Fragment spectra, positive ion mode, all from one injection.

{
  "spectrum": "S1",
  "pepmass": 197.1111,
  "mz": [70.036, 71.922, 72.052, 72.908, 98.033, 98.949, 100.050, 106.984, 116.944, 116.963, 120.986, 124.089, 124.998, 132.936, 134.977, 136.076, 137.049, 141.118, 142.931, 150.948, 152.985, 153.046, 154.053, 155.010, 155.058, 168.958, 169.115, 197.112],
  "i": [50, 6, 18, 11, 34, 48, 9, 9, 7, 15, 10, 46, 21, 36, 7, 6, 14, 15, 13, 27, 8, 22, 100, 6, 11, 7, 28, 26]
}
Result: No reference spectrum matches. Formula: undetermined. Precursor loses CO to 169.115. Retention 134 s.

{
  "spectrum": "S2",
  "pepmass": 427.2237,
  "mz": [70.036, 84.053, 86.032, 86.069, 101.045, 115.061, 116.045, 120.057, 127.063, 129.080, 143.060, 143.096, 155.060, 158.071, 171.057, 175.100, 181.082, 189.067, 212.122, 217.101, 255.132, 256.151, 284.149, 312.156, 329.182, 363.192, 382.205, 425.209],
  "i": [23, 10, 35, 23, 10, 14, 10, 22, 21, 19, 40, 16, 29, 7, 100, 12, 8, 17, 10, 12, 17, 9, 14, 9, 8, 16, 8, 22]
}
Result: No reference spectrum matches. Formula: undetermined. Small ions: 143.060 C9H7N2+. Retention 140 s.

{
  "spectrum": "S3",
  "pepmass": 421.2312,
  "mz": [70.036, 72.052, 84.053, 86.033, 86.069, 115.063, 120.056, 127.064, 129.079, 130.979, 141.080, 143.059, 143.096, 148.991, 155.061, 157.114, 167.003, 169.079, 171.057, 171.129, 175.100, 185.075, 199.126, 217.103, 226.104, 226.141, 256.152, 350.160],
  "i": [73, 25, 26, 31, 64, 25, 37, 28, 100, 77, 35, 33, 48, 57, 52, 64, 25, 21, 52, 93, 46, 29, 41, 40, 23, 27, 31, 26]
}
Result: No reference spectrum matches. Formula: undetermined. Small ions: 155.061 C10H7N2+. Retention 149 s.

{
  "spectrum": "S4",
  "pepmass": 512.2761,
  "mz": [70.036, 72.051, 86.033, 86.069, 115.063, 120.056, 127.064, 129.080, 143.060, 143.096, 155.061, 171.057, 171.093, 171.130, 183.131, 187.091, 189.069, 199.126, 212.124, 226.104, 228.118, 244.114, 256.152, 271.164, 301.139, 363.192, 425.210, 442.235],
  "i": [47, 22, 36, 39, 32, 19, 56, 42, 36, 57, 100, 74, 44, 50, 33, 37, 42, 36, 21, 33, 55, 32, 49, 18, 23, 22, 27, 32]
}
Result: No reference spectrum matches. Formula: undetermined. Small ions: 155.061 C10H7N2+. Retention 151 s.

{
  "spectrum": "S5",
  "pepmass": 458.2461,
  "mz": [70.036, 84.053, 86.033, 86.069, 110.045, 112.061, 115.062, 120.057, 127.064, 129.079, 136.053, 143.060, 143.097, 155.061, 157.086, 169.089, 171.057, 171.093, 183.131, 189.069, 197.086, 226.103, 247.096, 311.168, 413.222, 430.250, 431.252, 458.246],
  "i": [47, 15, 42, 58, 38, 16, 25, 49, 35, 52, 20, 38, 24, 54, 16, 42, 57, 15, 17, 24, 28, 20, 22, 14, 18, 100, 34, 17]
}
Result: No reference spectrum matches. Formula: undetermined. Precursor loses CO to 430.250. Small ions: 157.086 C8H13O3+, 155.061 C10H7N2+. Retention 159 s.

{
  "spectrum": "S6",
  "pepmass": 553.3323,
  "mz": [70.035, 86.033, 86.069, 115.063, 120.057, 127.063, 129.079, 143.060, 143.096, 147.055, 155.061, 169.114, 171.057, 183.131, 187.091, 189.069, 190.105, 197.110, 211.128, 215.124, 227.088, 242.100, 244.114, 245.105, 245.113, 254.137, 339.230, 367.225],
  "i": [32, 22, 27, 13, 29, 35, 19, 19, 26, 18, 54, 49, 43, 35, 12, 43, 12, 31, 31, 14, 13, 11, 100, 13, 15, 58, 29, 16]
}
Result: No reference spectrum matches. Formula: undetermined. Small ions: 155.061 C10H7N2+, 143.060 C9H7N2+. Retention 161 s.

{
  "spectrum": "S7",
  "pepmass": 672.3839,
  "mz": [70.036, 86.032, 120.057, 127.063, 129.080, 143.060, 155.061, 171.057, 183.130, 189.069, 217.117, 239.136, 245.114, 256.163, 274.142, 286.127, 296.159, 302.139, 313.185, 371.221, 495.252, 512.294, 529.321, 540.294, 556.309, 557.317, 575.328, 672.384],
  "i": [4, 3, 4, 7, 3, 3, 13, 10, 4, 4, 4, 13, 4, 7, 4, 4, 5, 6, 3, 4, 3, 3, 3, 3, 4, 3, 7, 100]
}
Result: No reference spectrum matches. Formula: undetermined. Small ions: 155.061 C10H7N2+, 143.060 C9H7N2+. Retention 165 s.

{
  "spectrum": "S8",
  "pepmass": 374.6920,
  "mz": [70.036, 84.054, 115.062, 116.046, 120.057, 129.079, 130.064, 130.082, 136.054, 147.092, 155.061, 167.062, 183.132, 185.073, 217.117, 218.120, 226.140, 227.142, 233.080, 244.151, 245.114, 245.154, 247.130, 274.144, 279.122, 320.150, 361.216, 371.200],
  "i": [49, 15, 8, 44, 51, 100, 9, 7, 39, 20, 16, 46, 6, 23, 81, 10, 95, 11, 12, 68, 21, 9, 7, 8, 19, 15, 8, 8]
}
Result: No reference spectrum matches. Formula: undetermined. Small ions: 155.061 C10H7N2+, 147.092 C9H11N2+. Retention 165 s.

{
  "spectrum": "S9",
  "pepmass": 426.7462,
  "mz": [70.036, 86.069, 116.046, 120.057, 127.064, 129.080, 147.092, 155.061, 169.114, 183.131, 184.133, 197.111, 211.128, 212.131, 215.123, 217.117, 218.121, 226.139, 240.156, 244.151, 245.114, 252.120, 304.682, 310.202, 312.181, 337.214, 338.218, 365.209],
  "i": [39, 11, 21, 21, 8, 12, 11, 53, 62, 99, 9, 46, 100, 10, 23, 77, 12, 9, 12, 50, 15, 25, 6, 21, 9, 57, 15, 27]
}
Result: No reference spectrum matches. Formula: undetermined. Small ions: 155.061 C10H7N2+, 147.092 C9H11N2+. Retention 170 s.

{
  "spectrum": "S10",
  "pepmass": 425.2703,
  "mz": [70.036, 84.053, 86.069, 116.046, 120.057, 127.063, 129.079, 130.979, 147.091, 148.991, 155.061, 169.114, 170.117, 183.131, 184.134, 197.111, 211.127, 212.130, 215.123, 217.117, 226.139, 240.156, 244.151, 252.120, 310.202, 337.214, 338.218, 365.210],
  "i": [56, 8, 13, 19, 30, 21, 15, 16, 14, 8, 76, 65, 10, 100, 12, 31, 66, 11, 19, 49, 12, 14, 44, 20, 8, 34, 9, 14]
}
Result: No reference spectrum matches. Formula: undetermined. Small ions: 155.061 C10H7N2+, 147.091 C9H11N2+. Retention 170 s.

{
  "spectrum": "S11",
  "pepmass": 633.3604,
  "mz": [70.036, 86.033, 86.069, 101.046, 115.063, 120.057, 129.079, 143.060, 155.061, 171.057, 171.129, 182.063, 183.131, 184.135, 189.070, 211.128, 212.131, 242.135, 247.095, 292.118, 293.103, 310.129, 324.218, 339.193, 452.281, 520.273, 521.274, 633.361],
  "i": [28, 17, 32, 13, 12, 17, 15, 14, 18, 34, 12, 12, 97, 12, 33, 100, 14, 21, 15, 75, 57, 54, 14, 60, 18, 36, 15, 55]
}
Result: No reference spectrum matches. Formula: undetermined. Small ions: 155.061 C10H7N2+, 143.060 C9H7N2+. Retention 173 s.

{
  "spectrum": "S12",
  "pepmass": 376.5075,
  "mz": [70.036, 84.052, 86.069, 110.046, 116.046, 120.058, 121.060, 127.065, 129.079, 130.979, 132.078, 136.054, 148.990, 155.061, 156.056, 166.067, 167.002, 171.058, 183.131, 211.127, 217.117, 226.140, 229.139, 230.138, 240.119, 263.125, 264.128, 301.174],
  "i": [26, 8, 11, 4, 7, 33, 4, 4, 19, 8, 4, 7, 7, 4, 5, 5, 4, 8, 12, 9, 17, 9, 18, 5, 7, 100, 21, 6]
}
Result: Likely inorganic or metal-containing ion. A better scan would help confirm this. Retention 180 s.

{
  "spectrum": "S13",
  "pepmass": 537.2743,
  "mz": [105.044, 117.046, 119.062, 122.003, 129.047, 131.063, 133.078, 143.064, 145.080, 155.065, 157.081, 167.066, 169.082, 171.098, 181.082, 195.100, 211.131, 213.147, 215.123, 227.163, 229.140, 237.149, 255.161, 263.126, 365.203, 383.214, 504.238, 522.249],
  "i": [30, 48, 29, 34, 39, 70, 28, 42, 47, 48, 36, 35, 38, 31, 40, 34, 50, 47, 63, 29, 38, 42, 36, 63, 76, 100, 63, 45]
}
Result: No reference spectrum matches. Formula: undetermined. Small ions: 105.044 C6H5N2+. Retention 194 s.

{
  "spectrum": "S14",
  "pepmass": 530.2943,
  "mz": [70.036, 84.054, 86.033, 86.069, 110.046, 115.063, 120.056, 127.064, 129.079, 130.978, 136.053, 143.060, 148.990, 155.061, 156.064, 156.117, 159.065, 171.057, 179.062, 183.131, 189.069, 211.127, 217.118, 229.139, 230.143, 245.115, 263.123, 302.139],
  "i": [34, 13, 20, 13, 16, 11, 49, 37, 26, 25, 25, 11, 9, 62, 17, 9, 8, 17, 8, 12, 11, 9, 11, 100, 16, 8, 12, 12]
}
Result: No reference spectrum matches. Formula: undetermined. Small ions: 159.065 C7H11O4+, 143.060 C9H7N2+. Retention 194 s.

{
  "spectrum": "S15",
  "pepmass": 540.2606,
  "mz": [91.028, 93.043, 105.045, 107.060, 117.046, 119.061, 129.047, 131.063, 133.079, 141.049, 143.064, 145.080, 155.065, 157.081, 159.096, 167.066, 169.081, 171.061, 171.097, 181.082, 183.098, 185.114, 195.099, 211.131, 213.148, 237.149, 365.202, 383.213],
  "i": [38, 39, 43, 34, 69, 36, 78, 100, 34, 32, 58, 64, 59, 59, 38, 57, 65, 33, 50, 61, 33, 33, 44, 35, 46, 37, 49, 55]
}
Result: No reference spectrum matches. Formula: undetermined. Small ions: 107.060 C6H7N2+, 105.045 C6H5N2+. Retention 195 s.

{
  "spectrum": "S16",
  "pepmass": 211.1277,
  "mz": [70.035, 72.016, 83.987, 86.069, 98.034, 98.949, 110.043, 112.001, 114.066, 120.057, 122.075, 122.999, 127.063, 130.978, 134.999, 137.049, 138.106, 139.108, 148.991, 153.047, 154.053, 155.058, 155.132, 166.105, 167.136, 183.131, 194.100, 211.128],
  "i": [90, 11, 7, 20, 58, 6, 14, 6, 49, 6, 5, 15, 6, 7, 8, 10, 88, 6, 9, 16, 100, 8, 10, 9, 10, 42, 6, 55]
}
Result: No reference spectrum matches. Formula: undetermined. Precursor loses CO to 183.131. Small ions: 114.066 C4H8N3O+. Retention 210 s.

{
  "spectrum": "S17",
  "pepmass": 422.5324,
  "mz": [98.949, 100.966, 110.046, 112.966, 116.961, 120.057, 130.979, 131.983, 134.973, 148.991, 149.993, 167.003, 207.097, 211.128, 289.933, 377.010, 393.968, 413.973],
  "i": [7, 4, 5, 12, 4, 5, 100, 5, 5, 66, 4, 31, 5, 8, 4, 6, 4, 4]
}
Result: Likely inorganic or metal-containing ion. Retention 210 s.

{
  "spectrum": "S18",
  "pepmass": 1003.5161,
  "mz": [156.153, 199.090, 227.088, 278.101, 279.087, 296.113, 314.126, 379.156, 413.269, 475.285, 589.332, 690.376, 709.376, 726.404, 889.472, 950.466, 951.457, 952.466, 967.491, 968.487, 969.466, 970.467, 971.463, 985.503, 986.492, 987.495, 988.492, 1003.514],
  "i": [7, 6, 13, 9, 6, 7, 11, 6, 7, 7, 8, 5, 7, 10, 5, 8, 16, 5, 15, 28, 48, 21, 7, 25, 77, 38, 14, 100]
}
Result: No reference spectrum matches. Formula: undetermined. Precursor loses H2O to 985.503, 2 H2O to 967.491. Retention 226 s.

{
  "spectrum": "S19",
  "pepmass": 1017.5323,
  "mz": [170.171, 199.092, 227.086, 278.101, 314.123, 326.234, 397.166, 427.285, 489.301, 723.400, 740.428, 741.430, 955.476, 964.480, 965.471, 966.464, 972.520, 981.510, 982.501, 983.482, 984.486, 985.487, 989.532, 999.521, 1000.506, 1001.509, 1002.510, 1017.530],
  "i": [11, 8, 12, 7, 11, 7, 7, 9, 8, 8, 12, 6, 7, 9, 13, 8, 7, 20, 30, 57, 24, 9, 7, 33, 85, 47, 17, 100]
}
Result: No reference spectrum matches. Formula: undetermined. Precursor loses NH3 to 1000.506, H2O to 999.521, 2 H2O to 981.510. Retention 233 s.

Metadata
Species: Bacillus sp.
Instrument: impact HD
Study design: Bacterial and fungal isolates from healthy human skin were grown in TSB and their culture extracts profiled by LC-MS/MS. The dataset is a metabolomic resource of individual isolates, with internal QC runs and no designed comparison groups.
Setting: human skin isolate
Medium: TSB
Material: culture extract of skin isolate
Extract: SPE HLB, 100% MeOH elution
Title: Human Skin Microbiome Isolates
